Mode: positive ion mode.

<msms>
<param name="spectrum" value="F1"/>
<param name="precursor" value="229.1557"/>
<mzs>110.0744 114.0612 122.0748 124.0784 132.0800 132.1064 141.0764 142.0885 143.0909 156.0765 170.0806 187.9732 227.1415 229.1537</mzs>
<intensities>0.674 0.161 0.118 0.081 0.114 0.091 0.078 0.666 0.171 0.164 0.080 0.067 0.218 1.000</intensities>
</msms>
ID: Best ion formula, uncertain: C11H21N2O3+. A better scan would help confirm this. Some main peaks are unassigned, so the spectrum may be mixed. Elutes at 0.4 min.

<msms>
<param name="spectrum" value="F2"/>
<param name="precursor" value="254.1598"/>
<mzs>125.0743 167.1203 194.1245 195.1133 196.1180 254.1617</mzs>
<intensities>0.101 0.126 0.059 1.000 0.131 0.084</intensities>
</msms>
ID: [M+H]+ of C11H19N5O2; a weak lead is Verpacamide A, NC(N)=NCCCC1NC(=O)C2CCCN2C1=O or something close to it. A better scan would help confirm this. Elutes at 0.5 min.
Possible structures for C11H19N5O2 [M+H]+ (probability): 0.57 Verpacamide A, NC(N)=NCCCC1NC(=O)C2CCCN2C1=O | 0.43 none of these
Peaks: 195.1133: C10H15N2O2+ (loss of CH5N3) | 254.1617: C11H20N5O2+ precursor

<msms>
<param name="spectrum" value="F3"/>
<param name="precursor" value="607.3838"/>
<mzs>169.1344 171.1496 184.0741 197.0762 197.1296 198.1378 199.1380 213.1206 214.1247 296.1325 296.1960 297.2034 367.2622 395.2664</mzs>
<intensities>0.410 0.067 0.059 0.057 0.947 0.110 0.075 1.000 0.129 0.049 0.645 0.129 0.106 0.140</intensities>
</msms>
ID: Best ion formula, uncertain: C30H51N6O7+. A better scan would help confirm this. Elutes at 3.0 min.
Possible structures for C30H50N6O7 [M+H]+ (probability): 0.40 CC(C)C(NC(=O)C1CCCN1)C(=O)NC(C(=O)NC(C(=O)N1CCCC1C(=O)N1CCCC1C(=O)O)C(C)C)C(C)C | 0.03 CC(C)C(N)C(=O)N1CCCC1C(=O)NC(C(=O)NC(C(=O)N1CCCC1C(=O)N1CCCC1C(=O)O)C(C)C)C(C)C (in silico) | 0.57 none of these
Peaks: 169.1344: C9H17N2O+ | 171.1496: C9H19N2O+ | 197.0762: C5H13N2O6+ | 197.1296: C10H17N2O2+ | 213.1206: C5H17N4O5+ | 296.1960: C15H26N3O3+

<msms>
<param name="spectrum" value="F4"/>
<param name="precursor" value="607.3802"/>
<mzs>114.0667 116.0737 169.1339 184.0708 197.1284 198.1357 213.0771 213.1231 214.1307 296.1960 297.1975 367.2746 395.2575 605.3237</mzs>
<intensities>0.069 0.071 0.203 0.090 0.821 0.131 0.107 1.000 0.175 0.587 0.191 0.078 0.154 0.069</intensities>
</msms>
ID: [M+H]+ of C30H50N6O7; a weak lead is CC(C)C(NC(=O)C1CCCN1)C(=O)NC(C(=O)NC(C(=O)N1CCCC1C(=O)N1CCCC1C(=O)O)C(C)C)C(C)C or something close to it. Elutes at 3.0 min.
Possible structures for C30H50N6O7 [M+H]+ (probability): 0.40 CC(C)C(NC(=O)C1CCCN1)C(=O)NC(C(=O)NC(C(=O)N1CCCC1C(=O)N1CCCC1C(=O)O)C(C)C)C(C)C | 0.60 none of these
Peaks: 114.0667: C4H8N3O+ | 169.1339: C9H17N2O+ | 184.0708: C7H10N3O3+ | 197.1284: C10H17N2O2+ | 198.1357: C8H16N5O+ | 213.1231: C10H17N2O3+ | 214.1307: C8H16N5O2+ | 296.1960: C15H26N3O3+ | 367.2746: C24H35N2O+

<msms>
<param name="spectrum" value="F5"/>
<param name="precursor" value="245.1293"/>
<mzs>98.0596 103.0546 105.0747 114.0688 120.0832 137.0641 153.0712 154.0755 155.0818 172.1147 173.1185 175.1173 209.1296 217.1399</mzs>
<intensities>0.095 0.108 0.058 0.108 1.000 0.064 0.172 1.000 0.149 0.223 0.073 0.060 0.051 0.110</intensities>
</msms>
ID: Composition C14H17N2O2+; not identified further. A better scan would help confirm this. Some main peaks are unassigned, so the spectrum may be mixed. Elutes at 3.1 min.

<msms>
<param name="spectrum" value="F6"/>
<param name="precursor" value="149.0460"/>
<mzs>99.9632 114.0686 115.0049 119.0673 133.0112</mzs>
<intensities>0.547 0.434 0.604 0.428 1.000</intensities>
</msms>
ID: Best ion formula, uncertain: C6H13S2+. A better scan would help confirm this. Some main peaks are unassigned, so the spectrum may be mixed. Elutes at 3.1 min.

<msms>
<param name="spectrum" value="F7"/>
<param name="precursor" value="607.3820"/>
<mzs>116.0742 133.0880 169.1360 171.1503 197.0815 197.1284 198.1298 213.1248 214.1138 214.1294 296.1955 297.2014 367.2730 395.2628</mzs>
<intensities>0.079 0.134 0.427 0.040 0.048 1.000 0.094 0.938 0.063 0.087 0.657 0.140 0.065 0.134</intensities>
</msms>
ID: [M+H]+ of C30H50N6O7; a weak lead is CC(C)C(NC(=O)C1CCCN1)C(=O)NC(C(=O)NC(C(=O)N1CCCC1C(=O)N1CCCC1C(=O)O)C(C)C)C(C)C or something close to it. Class: Polypeptides. Elutes at 3.3 min.
Possible structures for C30H50N6O7 [M+H]+ (probability): 0.62 CC(C)C(NC(=O)C1CCCN1)C(=O)NC(C(=O)NC(C(=O)N1CCCC1C(=O)N1CCCC1C(=O)O)C(C)C)C(C)C | 0.04 CC(C)C(N)C(=O)N1CCCC1C(=O)NC(C(=O)NC(C(=O)N1CCCC1C(=O)N1CCCC1C(=O)O)C(C)C)C(C)C (in silico) | 0.34 none of these
Peaks: 171.1503: C9H19N2O+ | 197.1284: C10H17N2O2+ | 213.1248: C10H17N2O3+

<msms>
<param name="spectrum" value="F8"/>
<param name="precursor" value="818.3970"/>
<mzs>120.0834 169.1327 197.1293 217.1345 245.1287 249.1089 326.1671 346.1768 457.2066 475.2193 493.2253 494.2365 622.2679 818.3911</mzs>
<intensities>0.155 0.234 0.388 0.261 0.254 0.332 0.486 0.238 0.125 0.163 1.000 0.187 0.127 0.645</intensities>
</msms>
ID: Ion C38H56N7O13+, likely [M+H]+ of C38H55N7O13; structure open. Elutes at 3.3 min.
Possible structures for C38H55N7O13 [M+H]+ (probability): 0.18 CC(C)C(NC(=O)C1CCCN1)C(=O)NC(CCC(=O)O)C(=O)N1CCCC1C(=O)NC(Cc1ccccc1)C(=O)NC(C(=O)NC(CCC(=O)O)C(=O)O)C(C)O (in silico) | 0.82 none of these
Peaks: 169.1327: C9H17N2O+ | 197.1293: C10H17N2O2+ | 217.1345: C13H17N2O+ | 245.1287: C14H17N2O2+ | 818.3911: C38H56N7O13+ precursor

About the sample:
Source given for the study: animalia
Acquired on: maXis
Preparation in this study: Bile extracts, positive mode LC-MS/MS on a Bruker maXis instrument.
Material: bile
Method: positive mode LC-MS/MS, maXis
Project: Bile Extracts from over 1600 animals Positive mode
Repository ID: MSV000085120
